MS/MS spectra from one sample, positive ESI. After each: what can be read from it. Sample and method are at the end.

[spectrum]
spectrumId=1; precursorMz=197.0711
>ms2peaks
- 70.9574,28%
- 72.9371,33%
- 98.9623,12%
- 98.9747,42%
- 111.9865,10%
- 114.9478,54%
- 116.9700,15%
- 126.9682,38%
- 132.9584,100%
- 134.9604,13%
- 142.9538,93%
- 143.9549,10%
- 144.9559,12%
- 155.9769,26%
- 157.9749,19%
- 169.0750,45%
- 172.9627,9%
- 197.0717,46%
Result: Reads as inorganic or metal-containing ion. Eluted at 13.5 min.

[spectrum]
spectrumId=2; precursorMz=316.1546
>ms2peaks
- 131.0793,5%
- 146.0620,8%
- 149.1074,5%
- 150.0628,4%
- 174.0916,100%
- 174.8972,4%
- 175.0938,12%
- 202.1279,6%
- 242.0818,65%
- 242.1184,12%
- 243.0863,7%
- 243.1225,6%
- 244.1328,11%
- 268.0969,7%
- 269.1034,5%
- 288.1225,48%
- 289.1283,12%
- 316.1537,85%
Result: C18H22NO4+; most likely C18H21NO4 as [M+H]+. No structure assigned. Eluted at 6.5 min.
Peak formulas, by exact mass: 174.0916 = C11H12NO+; 242.0818 = C14H12NO3+ loss of C4H10O; 242.1184 = C15H16NO2+ loss of C3H6O2; 244.1328 = C15H18NO2+ loss of C3H4O2; 268.0969 = C16H14NO3+ loss of C2H8O; 288.1225 = C16H18NO4+ loss of C2H4; 316.1537 = C18H22NO4+ precursor

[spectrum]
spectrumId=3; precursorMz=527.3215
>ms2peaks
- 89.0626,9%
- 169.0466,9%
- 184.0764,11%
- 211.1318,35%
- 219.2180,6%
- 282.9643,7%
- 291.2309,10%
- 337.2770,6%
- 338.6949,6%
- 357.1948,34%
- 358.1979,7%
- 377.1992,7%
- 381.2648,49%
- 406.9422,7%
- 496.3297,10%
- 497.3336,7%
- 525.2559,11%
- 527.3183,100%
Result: Ion formula C26H48NaO9+; adduct and structure open. A better scan would help confirm this. Eluted at 7.3 min.

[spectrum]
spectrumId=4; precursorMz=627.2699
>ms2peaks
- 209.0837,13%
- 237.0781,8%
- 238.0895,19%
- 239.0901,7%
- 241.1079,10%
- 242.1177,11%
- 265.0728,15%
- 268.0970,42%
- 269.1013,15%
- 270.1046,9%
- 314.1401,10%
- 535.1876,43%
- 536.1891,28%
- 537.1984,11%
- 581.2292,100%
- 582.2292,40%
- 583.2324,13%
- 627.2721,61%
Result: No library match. No confident formula. Neutral losses: C2H6O to 581.2292. Eluted at 7.1 min.

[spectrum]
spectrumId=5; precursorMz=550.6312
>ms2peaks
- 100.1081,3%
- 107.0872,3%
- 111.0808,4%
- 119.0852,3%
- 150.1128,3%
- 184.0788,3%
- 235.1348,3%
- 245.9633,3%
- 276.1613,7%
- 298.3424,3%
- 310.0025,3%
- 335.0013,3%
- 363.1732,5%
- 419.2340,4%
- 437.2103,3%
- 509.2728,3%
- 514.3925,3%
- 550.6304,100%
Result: Tentative composition C38H80N+. A better scan would help confirm this. Eluted at 8.9 min.

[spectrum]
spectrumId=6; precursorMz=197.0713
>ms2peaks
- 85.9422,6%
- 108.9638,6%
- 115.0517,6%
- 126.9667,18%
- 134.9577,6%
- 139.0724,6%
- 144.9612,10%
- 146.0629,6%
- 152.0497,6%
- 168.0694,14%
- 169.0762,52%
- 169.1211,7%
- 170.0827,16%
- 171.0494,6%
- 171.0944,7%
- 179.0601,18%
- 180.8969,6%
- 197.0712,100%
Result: C12H9N2O+; most likely C12H8N2O as [M+H]+. No structure assigned. Eluted at 7.5 min.

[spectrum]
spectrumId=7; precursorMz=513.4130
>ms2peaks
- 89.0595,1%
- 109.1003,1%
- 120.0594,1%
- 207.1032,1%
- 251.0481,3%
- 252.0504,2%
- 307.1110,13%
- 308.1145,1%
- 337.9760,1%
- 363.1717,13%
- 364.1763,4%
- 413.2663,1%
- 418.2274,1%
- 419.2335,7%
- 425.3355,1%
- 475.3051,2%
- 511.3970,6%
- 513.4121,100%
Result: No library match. No confident formula. Fragments with one fitting formula: 109.1003 C8H13+, 89.0595 C4H9O2+. Eluted at 10.1 min.

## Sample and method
MS platform: impact
Run details: setting: static 24-well plate, 37 C; medium: LB; time: 72 h; run type: medium control
Project: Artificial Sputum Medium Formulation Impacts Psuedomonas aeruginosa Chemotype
